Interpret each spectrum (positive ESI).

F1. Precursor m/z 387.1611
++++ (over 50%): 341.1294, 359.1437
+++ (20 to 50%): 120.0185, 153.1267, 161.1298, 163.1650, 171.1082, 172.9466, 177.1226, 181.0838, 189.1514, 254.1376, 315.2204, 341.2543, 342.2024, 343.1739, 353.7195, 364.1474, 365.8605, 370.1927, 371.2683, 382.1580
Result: Formula: undetermined. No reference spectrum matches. RT = 5.1 min

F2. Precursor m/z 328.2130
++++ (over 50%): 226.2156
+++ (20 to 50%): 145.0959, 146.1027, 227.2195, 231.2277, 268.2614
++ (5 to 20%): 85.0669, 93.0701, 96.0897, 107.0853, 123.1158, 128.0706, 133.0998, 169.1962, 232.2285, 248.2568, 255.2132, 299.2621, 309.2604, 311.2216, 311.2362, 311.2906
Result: Mass differences fit SO3 to 248.2568. Fragments with one fitting formula: 107.0853 C8H11+, 93.0701 C7H9+. Formula: undetermined. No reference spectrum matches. RT = 5.6 min

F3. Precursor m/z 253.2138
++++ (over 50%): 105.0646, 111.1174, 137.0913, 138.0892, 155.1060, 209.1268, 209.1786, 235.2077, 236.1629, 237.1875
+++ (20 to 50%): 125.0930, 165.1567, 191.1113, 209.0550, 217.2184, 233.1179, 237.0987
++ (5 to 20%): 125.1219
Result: Formula: undetermined. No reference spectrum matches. RT = 5.7 min

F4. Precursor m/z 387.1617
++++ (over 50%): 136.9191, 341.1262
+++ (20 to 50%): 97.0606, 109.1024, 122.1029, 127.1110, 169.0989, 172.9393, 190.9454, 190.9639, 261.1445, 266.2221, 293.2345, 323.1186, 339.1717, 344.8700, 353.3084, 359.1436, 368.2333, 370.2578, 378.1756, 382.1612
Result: Formula: undetermined. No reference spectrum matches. RT = 5.2 min

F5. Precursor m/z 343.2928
++++ (over 50%): 240.2310 [C15H30NO+]
++ (5 to 20%): 104.0665, 125.0917, 133.0897, 136.9191, 151.1089, 155.1010, 163.0715, 175.0966, 183.1710, 216.1941 [C12H26NO2+], 226.2181, 239.2307, 241.2293, 242.2496, 283.1679, 296.2068, 335.1455, 343.2918 [C19H39N2O3+ (precursor)]
+ (up to 5%): 121.1011 [C9H13+], 153.0956, 154.9302
Result: The ion is C19H39N2O3+. This scan alone may not settle the call. RT = 5.2 min

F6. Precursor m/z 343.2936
++++ (over 50%): 240.2303 [C15H30NO+]
+++ (20 to 50%): 343.2928 [C19H39N2O3+ (precursor)]
++ (5 to 20%): 94.9588, 101.0628, 109.0980, 123.1176 [C9H15+], 163.0780, 173.0717, 183.1386 [C11H19O2+], 183.1792, 185.0888, 187.0031, 220.2582, 241.2552, 242.2224, 251.1894, 263.1978, 283.2581, 324.2665, 325.3807, 327.2408, 341.1349
Result: Ion formula probably C19H39N2O3+. RT = 5.2 min

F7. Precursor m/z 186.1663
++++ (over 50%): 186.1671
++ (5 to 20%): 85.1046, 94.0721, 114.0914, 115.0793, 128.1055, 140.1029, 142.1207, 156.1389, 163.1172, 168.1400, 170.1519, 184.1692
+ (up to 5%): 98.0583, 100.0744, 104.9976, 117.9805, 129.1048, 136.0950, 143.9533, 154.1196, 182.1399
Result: Formula: undetermined. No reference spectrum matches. RT = 5.4 min

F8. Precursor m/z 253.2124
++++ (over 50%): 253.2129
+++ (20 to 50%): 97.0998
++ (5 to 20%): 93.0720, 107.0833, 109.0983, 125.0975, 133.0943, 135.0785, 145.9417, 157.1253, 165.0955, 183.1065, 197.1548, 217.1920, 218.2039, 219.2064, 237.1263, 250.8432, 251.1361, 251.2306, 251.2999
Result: Mass differences fit 2 H2O to 217.1920. Formula: undetermined. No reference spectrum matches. RT = 5.6 min

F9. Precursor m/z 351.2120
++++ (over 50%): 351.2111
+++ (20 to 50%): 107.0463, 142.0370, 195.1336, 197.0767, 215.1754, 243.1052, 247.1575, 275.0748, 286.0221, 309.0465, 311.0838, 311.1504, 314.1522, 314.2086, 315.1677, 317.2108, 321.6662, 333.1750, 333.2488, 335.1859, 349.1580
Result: Ion formula probably C18H32NaO5+. This ion alone may not settle the call. Much of the strong signal is not assigned to this ion. RT = 4.6 min

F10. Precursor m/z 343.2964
++++ (over 50%): 240.2322 [C15H30NO+]
++ (5 to 20%): 79.0007, 89.9650, 99.0826, 107.0815 [C3H11N2O2+], 113.8395, 122.1407, 141.9616, 147.0803 [C10H11O+], 163.0704, 165.1777, 168.1082, 172.9443, 173.1404, 218.8511, 226.2214, 240.0871, 240.2695 [C16H34N+], 241.2356, 241.2652, 301.1551, 327.2781
Result: Ion formula probably C19H39N2O3+. This scan alone may not settle the call. RT = 5.5 min

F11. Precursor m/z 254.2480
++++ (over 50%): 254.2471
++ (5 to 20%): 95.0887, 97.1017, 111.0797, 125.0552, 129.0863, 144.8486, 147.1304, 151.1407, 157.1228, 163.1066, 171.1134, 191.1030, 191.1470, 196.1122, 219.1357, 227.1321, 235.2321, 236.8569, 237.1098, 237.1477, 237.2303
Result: Fragments with one fitting formula: 97.1017 C7H13+. Formula: undetermined. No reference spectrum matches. RT = 5.2 min

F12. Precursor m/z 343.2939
++++ (over 50%): 240.2298 [C15H30NO+]
++ (5 to 20%): 83.0602 [C4H7N2+], 97.0605, 104.0502 [C7H6N+], 134.0983, 136.9191, 155.1059 [C9H15O2+], 155.9239, 163.0737 [C10H11O2+], 163.1145, 214.1092, 217.1547 [C10H21N2O3+], 226.2163 [C14H28NO+], 227.2218, 240.2926, 241.2309, 249.1488, 254.2565, 267.1991, 305.0959, 321.6943, 343.2936 [C19H39N2O3+ (precursor)]
Result: Ion formula probably C19H39N2O3+. Likely class: Carboxylic acids and derivatives. RT = 5.1 min

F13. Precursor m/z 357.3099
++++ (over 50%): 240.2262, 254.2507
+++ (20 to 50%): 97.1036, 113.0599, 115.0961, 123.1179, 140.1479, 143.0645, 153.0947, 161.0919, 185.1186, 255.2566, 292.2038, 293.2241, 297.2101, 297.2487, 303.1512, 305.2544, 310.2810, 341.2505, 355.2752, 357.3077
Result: Ion formula probably C20H41N2O3+. This scan alone may not settle the call. Much of the strong signal is not assigned to this ion. RT = 5.1 min

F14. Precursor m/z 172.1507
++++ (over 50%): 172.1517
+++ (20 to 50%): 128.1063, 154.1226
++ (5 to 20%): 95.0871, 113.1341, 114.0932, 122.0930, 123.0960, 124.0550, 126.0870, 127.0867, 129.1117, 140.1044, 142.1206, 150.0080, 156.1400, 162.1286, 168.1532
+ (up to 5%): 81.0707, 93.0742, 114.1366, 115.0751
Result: Formula: undetermined. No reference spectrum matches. RT = 4.8 min

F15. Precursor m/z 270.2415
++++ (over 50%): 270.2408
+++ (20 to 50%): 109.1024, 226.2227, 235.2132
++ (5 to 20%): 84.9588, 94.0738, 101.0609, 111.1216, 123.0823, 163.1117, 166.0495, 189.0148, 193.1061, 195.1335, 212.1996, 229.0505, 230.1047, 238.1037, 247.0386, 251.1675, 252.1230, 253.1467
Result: Ion formula probably C16H32NO2+. Much of the strong signal is not assigned to this ion. RT = 4.5 min

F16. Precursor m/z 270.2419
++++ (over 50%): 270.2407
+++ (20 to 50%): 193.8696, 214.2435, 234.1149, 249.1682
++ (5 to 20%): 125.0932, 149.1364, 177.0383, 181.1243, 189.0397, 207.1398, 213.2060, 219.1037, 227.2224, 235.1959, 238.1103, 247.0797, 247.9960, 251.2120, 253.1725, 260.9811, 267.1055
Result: Ion formula probably C16H32NO2+. Much of the strong signal is not assigned to this ion. RT = 4.6 min

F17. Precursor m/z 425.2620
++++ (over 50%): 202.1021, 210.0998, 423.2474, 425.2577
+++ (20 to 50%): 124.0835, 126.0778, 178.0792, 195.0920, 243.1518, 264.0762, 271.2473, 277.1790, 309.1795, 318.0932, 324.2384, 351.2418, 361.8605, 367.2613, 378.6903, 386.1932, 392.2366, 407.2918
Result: Ion formula probably C20H38N2NaO6+. This ion alone may not settle the call. RT = 4.7 min

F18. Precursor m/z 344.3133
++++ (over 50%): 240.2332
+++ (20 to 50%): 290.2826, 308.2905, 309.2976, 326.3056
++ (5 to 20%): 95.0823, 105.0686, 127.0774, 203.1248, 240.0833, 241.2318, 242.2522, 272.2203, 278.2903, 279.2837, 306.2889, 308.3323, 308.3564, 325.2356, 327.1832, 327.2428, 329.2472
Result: Ion formula probably C20H42NO3+. Much of the strong signal is not assigned to this ion. RT = 5.7 min

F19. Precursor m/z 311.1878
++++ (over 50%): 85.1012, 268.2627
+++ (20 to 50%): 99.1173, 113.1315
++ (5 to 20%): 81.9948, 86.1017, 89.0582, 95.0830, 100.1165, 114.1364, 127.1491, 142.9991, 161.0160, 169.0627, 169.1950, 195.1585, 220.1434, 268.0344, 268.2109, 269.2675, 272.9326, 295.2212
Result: Fragments with one fitting formula: 169.1950 C12H25+, 113.1315 C8H17+, 99.1173 C7H15+, 85.1012 C6H13+. Formula: undetermined. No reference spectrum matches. RT = 5.6 min

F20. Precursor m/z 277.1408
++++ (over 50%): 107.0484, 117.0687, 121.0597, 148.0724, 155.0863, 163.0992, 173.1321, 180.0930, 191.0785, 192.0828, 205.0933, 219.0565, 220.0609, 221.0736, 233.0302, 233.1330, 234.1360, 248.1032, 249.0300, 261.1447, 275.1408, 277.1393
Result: Ion formula probably C14H22NaO4+. This ion alone may not settle the call. Much of the strong signal is not assigned to this ion. RT = 4.7 min

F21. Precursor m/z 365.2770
++++ (over 50%): 365.2792 [C19H38N2NaO3+ (precursor)]
+++ (20 to 50%): 240.2328 [C15H30NO+], 307.2737 [C19H35N2O+]
++ (5 to 20%): 126.0524 [C4H9NNaO2+], 262.2123 [C15H29NNaO+], 308.2785, 321.2892
+ (up to 5%): 125.0645, 209.1361, 225.0852, 230.0481, 235.2054 [C16H27O+], 241.2350, 267.1773, 294.6873, 301.0618, 321.9416, 335.2376, 354.2555, 358.2364, 363.1822, 363.2573
Result: [M+Na]+ of C19H38N2O3; a weak lead is Lauramidopropyl betaine, CCCCCCCCCCCC(=O)NCCC[N+](C)(C)CC(=O)[O-] or something close to it. Likely class: Carboxylic acids and derivatives. RT = 4.8 min.
Structure candidates for C19H38N2O3 [M+Na]+, most likely first: 62% Lauramidopropyl betaine, CCCCCCCCCCCC(=O)NCCC[N+](C)(C)CC(=O)[O-] | 38% none of these

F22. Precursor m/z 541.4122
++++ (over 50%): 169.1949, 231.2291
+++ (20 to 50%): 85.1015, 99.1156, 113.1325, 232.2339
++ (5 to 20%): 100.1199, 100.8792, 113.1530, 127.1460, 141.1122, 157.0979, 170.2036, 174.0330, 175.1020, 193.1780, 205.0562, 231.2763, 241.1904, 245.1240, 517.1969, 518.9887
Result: Fragments with one fitting formula: 169.1949 C12H25+, 113.1325 C8H17+, 99.1156 C7H15+, 85.1015 C6H13+. Formula: undetermined. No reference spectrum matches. RT = 5.6 min

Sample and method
Sample origin: Homo sapiens
Instrument: maXis
Run details: clinical group: healthy; extract: ethanol-water (1:1); method: C18 reverse phase, ESI positive, maXis Impact HD; material: skin swab, middle finger
Dataset: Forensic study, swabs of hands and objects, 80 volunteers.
Tags: Forensic, Objects, Human habitat, Hands, Skin, Swab
